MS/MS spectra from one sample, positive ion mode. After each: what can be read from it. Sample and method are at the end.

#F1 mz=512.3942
m/z 512.3946: 346 "C29H54NO6+ (precursor)"
m/z 313.2930: 73
m/z 312.2890: 1000 "C19H38NO2+"
m/z 255.2316: 485 "C16H31O2+"
m/z 123.1168: 440 "C9H15+"
m/z 102.0913: 288 "C5H12NO+"
m/z 95.0857: 48 "C7H11+"
m/z 87.0441: 55 "C4H7O2+"
m/z 84.0810: 61 "C5H10N+"
m/z 81.0700: 179 "C6H9+"
Identity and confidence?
Ion C29H54NO6+, likely [M+H]+ of C29H53NO6; structure open. Estimated probability 0.77. RT = 399 s.
Chance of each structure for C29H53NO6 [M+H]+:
  CCCCCCCCCCCCCC(=O)OCCN1C(C)(C)CC(OC(=O)CCC(=O)O)CC1(C)C (in silico), p=0.17
  other, p=0.83

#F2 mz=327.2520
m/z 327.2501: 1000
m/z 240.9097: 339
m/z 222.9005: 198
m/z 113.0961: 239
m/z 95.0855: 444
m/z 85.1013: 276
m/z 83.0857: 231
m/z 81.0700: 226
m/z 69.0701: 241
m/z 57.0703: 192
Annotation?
By mass alone: 113.0961 C7H13O+, 95.0855 C7H11+, 85.1013 C6H13+, 83.0857 C6H11+, 81.0700 C6H9+, 69.0701 C5H9+, 57.0703 C4H9+. RT = 361 s

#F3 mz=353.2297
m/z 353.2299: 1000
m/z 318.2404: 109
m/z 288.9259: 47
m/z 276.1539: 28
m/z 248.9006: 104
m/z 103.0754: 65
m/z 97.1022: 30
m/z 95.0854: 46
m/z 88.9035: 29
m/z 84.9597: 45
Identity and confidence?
Best ion formula, uncertain: C18H34NaO5+. Another ion of the same compound would help confirm this. RT = 359 s

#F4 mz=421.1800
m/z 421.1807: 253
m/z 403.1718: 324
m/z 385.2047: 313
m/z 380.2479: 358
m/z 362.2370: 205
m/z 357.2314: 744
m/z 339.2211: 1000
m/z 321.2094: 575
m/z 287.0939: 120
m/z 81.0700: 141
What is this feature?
Losses from the precursor: HCl to 385.2047. By mass alone: 81.0700 C6H9+. RT = 417 s

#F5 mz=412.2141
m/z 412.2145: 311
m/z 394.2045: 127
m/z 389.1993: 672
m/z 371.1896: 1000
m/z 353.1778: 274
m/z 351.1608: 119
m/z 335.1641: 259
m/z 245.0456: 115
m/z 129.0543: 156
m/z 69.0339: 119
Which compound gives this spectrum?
Losses from the precursor: H2O to 394.2045. By mass alone: 69.0339 C4H5O+. RT = 360 s

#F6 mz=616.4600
m/z 523.2527: 87
m/z 520.8770: 79
m/z 380.8687: 87
m/z 177.1123: 124 "C8H17O4+"
m/z 133.0858: 426 "C6H13O3+"
m/z 118.0651: 83
m/z 89.0598: 1000 "C4H9O2+"
m/z 71.0858: 151 "C5H11+"
m/z 59.0496: 451 "C3H7O+"
m/z 57.0704: 96 "C4H9+"
Identity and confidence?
Ion C30H66NO11+, likely [M+NH4]+ of C30H62O11; structure open. Estimated probability 0.85. RT = 380 s

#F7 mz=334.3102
m/z 334.3115: 258 "C22H40NO+ (precursor)"
m/z 317.2850: 548 "C22H37O+ (loss of NH3)"
m/z 269.8693: 190
m/z 123.1167: 217 "C9H15+"
m/z 109.1011: 477 "C8H13+"
m/z 95.0855: 843 "C7H11+"
m/z 84.9600: 1000
m/z 81.0701: 711 "C6H9+"
m/z 69.0701: 185 "C5H9+"
m/z 67.0547: 477 "C5H7+"
Which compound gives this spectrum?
The ion is C22H40NO+. Estimated probability 0.99. RT = 419 s

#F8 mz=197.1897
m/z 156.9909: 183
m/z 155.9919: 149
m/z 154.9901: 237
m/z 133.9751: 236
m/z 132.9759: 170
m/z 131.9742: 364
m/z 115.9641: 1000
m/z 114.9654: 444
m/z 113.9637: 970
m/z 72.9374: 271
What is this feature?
The ion is C13H25O+. Possibly formed in the source. Some main peaks are unassigned, so the spectrum may be mixed. RT = 372 s

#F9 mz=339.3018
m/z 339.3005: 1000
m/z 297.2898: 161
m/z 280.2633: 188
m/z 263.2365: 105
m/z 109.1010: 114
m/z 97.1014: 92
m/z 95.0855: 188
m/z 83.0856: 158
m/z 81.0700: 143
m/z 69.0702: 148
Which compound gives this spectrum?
Ranked ion formulas (unconfirmed): C20H39N2O2+ (score 0.86, explains 100%). Under C20H39N2O2+: main product ions: 297.2898 C18H37N2O+, 280.2633 C18H34NO+, 263.2365 C18H31O+, 109.1010 C8H13+, 97.1014 C7H13+, 95.0855 C7H11+, 83.0856 C6H11+, 81.0700 C6H9+, 69.0702 C5H9+. RT = 397 s

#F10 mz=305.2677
m/z 258.8802: 119
m/z 241.1108: 179
m/z 151.0964: 252 "C6H15O4+"
m/z 133.0857: 143
m/z 95.0853: 112 "C7H11+"
m/z 89.0597: 1000
m/z 85.1013: 182 "C6H13+"
m/z 84.9597: 226
m/z 71.0858: 232 "C5H11+"
m/z 57.0704: 318 "C4H9+"
Which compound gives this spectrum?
Tentatively 2-[2-(2-undecoxyethoxy)ethoxy]ethanol, CCCCCCCCCCCOCCOCCOCCO or a related isomer (C17H36O4, [M+H]+). Likely class: Organooxygen compounds. Estimated probability 0.52. RT = 406 s.
Chance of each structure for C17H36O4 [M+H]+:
  2-[2-(2-undecoxyethoxy)ethoxy]ethanol, CCCCCCCCCCCOCCOCCOCCO, p=0.39
  2-[2-[2-(2-methyldecoxy)ethoxy]ethoxy]ethanol, CCCCCCCCC(C)COCCOCCOCCO, p=0.04
  other, p=0.57

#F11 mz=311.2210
m/z 293.2110: 368 "C18H29O3+ (loss of H2O)"
m/z 213.2407: 251
m/z 212.2371: 1000
m/z 121.1013: 205 "C9H13+"
m/z 95.0855: 528 "C7H11+"
m/z 93.0700: 222 "C7H9+"
m/z 81.0699: 390 "C6H9+"
m/z 71.0858: 246 "C5H11+"
m/z 69.0702: 253 "C5H9+"
m/z 57.0703: 311 "C4H9+"
What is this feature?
The ion is C18H31O4+. Estimated probability 0.98. RT = 362 s

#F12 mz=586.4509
m/z 577.1681: 48
m/z 177.1125: 161 "C8H17O4+"
m/z 172.1340: 58 "C9H18NO2+"
m/z 138.9948: 52
m/z 133.0856: 530 "C6H13O3+"
m/z 89.0597: 1000 "C4H9O2+"
m/z 87.0440: 51 "C4H7O2+"
m/z 85.1014: 182 "C6H13+"
m/z 71.0859: 219 "C5H11+"
m/z 57.0704: 268 "C4H9+"
What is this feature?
Tentatively CCCCCCCCCCCOCCOCCOCCOCCOCCOCCOCCOCCOCCO or a related isomer (C29H60O10, [M+NH4]+). Estimated probability 0.53. RT = 403 s.
Chance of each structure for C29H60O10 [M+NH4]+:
  CCCCCCCCCCCOCCOCCOCCOCCOCCOCCOCCOCCOCCO, p=0.53
  other, p=0.47

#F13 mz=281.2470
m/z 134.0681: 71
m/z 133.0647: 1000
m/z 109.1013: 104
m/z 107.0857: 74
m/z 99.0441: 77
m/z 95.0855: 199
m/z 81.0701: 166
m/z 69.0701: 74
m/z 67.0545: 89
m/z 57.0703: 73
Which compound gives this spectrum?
The ion is C18H33O2+. RT = 369 s

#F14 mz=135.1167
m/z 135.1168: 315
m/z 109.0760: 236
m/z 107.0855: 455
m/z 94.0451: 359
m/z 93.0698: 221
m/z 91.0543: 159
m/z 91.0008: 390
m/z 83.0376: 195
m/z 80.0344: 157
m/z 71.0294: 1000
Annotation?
The ion is C10H15+. Some main peaks are unassigned, so the spectrum may be mixed. RT = 392 s

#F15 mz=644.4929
m/z 525.3936: 43
m/z 521.0707: 42
m/z 356.0138: 48
m/z 177.1118: 199 "C8H17O4+"
m/z 133.0858: 504 "C6H13O3+"
m/z 89.0597: 1000 "C4H9O2+"
m/z 87.0443: 135 "C4H7O2+"
m/z 71.0859: 43 "C5H11+"
m/z 59.0496: 199 "C3H7O+"
m/z 57.0704: 45 "C4H9+"
What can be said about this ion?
Tentatively CCCCCCCCCCCCOCCOCCOCCOCCOCCOCCOCCOCCOCCOCCO or a related isomer (C32H66O11, [M+NH4]+). Estimated probability 0.61. RT = 402 s.
Chance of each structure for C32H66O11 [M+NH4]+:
  CCCCCCCCCCCCOCCOCCOCCOCCOCCOCCOCCOCCOCCOCCO, p=0.61
  other, p=0.39

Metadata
Instrument: Q Exactive
Sample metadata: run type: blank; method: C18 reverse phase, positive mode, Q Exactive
Dataset: ONR Primary - plasma
Repository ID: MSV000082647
